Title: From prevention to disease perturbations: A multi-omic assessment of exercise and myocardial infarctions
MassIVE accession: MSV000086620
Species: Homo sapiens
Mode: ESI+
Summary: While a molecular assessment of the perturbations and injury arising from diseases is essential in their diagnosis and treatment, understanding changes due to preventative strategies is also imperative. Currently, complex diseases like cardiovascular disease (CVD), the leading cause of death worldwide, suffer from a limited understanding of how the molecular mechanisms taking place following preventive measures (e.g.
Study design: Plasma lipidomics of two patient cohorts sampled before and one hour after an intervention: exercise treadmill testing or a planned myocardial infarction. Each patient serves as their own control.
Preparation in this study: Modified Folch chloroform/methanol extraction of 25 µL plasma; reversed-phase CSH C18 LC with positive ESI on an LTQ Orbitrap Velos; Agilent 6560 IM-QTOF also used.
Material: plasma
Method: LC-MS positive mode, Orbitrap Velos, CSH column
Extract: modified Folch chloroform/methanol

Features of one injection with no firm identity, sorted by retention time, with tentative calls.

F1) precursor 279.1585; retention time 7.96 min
95.0852 <3> 109.1011 <4> 123.1167 <3> 137.1323 <2> 149.0233 <100>[C8H5O3+ loss of C8H18O] 149.1333 <2> 163.1477 <3> 164.1505 <2> 174.1369 <2> 178.1661 <2> 243.2108 <4> 244.2138 <8> 261.2215 <9> 262.2242 <18>
ID: Ion C16H23O4+, likely [M+H]+ of C16H22O4; structure open. Likely class: Benzene and substituted derivatives. Confidence 0.95.
Candidates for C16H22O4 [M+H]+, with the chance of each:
  0.30 Dibutyl phthalate, CCCCOC(=O)c1ccccc1C(=O)OCCCC
  0.07 Diisobutyl phthalate, CC(C)COC(=O)c1ccccc1C(=O)OCC(C)C
  0.05 MEHP, CCCCC(CC)COC(=O)c1ccccc1C(=O)O
  0.58 not listed

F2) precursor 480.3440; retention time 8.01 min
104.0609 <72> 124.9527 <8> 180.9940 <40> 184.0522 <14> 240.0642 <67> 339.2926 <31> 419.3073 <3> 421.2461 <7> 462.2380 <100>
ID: Best ion formula, uncertain: C24H51NO6P+. This scan alone may not settle the call.

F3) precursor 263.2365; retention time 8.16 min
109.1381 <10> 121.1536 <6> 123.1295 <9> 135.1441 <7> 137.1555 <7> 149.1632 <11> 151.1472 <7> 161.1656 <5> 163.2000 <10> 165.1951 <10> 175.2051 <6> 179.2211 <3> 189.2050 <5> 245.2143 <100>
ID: The ion is C18H31O+. This scan alone may not settle the call. Much of the strong signal is not assigned to this ion.

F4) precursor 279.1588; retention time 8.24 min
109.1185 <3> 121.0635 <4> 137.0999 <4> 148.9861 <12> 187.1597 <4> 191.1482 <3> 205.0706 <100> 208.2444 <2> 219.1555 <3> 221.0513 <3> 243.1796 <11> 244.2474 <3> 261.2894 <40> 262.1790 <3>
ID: The ion is C16H23O4+. This scan alone may not settle the call. Much of the strong signal is not assigned to this ion.

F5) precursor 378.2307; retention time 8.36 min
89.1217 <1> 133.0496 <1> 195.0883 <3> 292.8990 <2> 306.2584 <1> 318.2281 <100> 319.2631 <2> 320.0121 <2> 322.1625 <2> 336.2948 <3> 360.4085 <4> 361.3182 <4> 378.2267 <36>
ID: Candidate ion formulas, none certain: C18H36NO5S+ (score 0.09, explains 49%). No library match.

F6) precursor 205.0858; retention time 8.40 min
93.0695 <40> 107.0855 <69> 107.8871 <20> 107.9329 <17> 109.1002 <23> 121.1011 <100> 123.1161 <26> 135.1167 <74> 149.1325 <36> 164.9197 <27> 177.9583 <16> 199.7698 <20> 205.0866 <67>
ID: Best ion formula, uncertain: C12H13O3+. This scan alone may not settle the call.

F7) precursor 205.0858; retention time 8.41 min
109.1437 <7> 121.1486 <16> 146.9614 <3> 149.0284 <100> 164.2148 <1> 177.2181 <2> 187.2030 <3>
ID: Best ion formula, uncertain: C12H13O3+. Much of the strong signal is not assigned to this ion.

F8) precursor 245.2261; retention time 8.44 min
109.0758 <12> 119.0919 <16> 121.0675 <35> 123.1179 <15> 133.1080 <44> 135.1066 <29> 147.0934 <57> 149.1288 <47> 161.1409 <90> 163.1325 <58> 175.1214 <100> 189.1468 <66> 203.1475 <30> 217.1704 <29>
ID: Best ion formula, uncertain: C18H29+. This ion alone may not settle the call. Much of the strong signal is not assigned to this ion.

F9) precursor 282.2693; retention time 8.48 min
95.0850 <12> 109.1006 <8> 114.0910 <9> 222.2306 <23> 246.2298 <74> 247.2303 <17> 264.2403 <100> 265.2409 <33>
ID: Formula: undetermined. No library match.

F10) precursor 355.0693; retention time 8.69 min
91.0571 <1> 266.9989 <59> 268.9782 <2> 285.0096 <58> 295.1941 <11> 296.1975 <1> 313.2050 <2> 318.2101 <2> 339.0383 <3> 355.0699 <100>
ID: Likely siloxane background ion. Confidence 0.95.

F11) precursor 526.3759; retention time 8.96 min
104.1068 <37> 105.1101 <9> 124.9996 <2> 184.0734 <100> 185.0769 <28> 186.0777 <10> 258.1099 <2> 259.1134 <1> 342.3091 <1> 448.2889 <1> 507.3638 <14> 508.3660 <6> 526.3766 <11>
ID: The ion is C26H55NO7P+. The selected precursor is its M+2 isotope peak. Confidence 0.93.

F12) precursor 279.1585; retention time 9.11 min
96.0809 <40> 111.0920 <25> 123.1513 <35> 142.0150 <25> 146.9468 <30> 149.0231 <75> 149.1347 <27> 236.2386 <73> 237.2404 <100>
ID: Ion C16H23O4+, likely [M+H]+ of C16H22O4; structure open.

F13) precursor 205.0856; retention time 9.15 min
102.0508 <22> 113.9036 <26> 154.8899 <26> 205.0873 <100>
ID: Best ion formula, uncertain: C12H13O3+. This scan alone may not settle the call.

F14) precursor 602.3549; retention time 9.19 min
166.0224 <22>[C4H5N3NaO3+] 219.1745 <14>[C15H23O+ (*Cc1cc(C(C)(C)C)c(O)c(C(C)(C)C)c1)] 241.1566 <2>[C15H22NaO+] 321.2101 <1> 346.1597 <4> 347.1617 <1> 384.1896 <20>[C19H27N3NaO4+] 602.3564 <100>[precursor]
ID: Likely Cn1c(=O)n(Cc2cc(C(C)(C)C)c(O)c(C(C)(C)C)c2)c(=O)n(Cc2cc(C(C)(C)C)c(O)c(C(C)(C)C)c2)c1=O (C34H49N3O5, [M+Na]+). Likely class: Benzene and substituted derivatives. Confidence 0.77.
Candidates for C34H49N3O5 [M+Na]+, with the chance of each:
  0.77 Cn1c(=O)n(Cc2cc(C(C)(C)C)c(O)c(C(C)(C)C)c2)c(=O)n(Cc2cc(C(C)(C)C)c(O)c(C(C)(C)C)c2)c1=O
  0.23 not listed

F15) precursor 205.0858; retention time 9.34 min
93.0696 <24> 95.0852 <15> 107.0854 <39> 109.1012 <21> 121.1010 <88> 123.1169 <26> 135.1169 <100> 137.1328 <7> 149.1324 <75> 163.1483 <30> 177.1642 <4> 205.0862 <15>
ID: The ion is C12H13O3+.

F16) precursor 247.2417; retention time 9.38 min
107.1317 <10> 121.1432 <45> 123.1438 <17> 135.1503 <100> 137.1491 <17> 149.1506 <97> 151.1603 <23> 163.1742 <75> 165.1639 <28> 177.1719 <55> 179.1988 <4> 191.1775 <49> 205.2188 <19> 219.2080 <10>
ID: The ion is C18H31+. This scan alone may not settle the call. Much of the strong signal is not assigned to this ion.

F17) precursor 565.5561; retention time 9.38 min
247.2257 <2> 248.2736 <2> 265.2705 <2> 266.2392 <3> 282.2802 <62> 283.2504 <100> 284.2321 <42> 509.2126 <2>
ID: The ion is C36H71N2O2+. The selected precursor is its M+2 isotope peak. Confidence 0.90.

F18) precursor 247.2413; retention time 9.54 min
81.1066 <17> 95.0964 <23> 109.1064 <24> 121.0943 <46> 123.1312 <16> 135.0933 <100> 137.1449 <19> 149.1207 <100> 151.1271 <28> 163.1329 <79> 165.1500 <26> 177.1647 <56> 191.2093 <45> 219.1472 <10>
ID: The ion is C18H31+. This scan alone may not settle the call. Much of the strong signal is not assigned to this ion.

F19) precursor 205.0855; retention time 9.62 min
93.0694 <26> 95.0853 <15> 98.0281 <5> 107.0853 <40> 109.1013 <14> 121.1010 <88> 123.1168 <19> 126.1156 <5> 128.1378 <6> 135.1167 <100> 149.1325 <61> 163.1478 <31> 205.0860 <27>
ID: The ion is C12H13O3+.

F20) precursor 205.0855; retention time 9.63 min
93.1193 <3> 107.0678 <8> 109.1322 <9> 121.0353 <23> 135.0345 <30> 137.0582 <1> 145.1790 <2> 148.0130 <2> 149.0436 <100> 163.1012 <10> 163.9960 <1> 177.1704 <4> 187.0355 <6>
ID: Best ion formula, uncertain: C12H13O3+. This scan alone may not settle the call. Much of the strong signal is not assigned to this ion.

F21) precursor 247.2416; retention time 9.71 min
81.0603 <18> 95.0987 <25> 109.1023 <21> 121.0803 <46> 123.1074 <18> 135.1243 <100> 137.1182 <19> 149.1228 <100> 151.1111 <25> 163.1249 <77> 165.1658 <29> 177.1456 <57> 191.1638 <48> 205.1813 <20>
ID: The ion is C18H31+. This scan alone may not settle the call. Much of the strong signal is not assigned to this ion.

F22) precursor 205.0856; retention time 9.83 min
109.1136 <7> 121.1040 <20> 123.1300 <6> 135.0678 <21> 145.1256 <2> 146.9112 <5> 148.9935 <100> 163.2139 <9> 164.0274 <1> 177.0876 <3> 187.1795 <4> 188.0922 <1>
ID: The ion is C12H13O3+. This scan alone may not settle the call. Much of the strong signal is not assigned to this ion.

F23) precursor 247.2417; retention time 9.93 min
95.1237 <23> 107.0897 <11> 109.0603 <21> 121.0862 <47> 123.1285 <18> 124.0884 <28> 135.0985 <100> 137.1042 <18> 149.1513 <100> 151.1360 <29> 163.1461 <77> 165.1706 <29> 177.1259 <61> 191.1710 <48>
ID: The ion is C18H31+. This scan alone may not settle the call. Much of the strong signal is not assigned to this ion.

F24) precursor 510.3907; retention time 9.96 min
104.1068 <100>[C5H14NO+] 124.9998 <4> 184.0734 <21>[C5H15NO4P+] 510.3912 <58>[precursor]
ID: Likely the lipid LPC O-18:0 (C26H56NO6P, [M+H]+). Confidence 0.75.

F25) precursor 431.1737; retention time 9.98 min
98.9839 <13> 147.1167 <8>[C11H15+] 161.0361 <100>[C6H10O3P+] 179.0467 <26> 208.9530 <4> 225.0077 <20>[C6H11O5P2+] 225.0675 <4>[C11H14O3P+] 243.0181 <13>[C6H13O6P2+ loss of C14H20] 311.2942 <26> 312.2975 <5> 319.0490 <7>[C12H17O6P2+ loss of C8H16] 343.0153 <5> 375.1118 <12>[C16H25O6P2+ loss of C4H8] 431.1742 <71>[precursor]
ID: Best ion formula, uncertain: C20H33O6P2+. Confidence 0.52.
Candidates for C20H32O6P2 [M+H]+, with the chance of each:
  0.18 COP1OCC2(CO1)COP(Oc1ccc(C(C)(C)C)cc1C(C)(C)C)OC2 (in silico)
  0.82 not listed

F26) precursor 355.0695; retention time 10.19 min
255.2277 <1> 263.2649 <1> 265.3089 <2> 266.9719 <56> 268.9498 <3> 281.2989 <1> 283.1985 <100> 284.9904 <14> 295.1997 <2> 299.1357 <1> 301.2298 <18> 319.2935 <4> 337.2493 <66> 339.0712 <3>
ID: Likely siloxane background ion. This scan alone may not settle the call. Confidence 0.93.

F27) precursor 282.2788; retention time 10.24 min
95.0854 <7>[C7H11+ loss of C11H25NO] 97.1010 <12>[C7H13+ loss of C11H23NO] 109.1012 <7>[C8H13+ loss of C10H23NO] 111.1168 <9>[C8H15+ loss of C10H21NO] 114.0913 <11>[C6H12NO+ loss of C12H24] 121.1012 <7>[C9H13+ loss of C9H23NO] 128.1072 <9>[C7H14NO+ loss of C11H22] 135.1171 <11>[C10H15+ loss of C8H21NO] 142.1228 <7>[C8H16NO+ loss of C10H20] 149.1326 <10>[C11H17+ loss of C7H19NO] 163.1483 <6> 247.2424 <36>[C18H31+ loss of H2O + NH3] 265.2528 <32>[C18H33O+ loss of NH3] 282.2795 <100>[precursor]
ID: A weak lead: FA 18:1 amide, C18H35NO, [M+H]+. Confidence 0.61.

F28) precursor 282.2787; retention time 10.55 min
95.0853 <8>[C7H11+ loss of C11H25NO] 97.1010 <13>[C7H13+ loss of C11H23NO] 109.1012 <7>[C8H13+ loss of C10H23NO] 111.1168 <9>[C8H15+ loss of C10H21NO] 114.0913 <10>[C6H12NO+ loss of C12H24] 121.1012 <7>[C9H13+ loss of C9H23NO] 128.1071 <9>[C7H14NO+ loss of C11H22] 135.1170 <12>[C10H15+ loss of C8H21NO] 142.1227 <7>[C8H16NO+ loss of C10H20] 149.1326 <11>[C11H17+ loss of C7H19NO] 163.1482 <7> 247.2423 <36>[C18H31+ loss of H2O + NH3] 265.2527 <32>[C18H33O+ loss of NH3] 282.2793 <100>[precursor]
ID: A weak lead: FA 18:1 amide, C18H35NO, [M+H]+. Confidence 0.61.

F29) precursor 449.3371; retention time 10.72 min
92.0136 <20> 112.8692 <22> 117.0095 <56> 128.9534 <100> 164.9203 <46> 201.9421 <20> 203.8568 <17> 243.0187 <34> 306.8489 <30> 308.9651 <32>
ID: Best ion formula, uncertain: C26H45N2O4+. This scan alone may not settle the call.
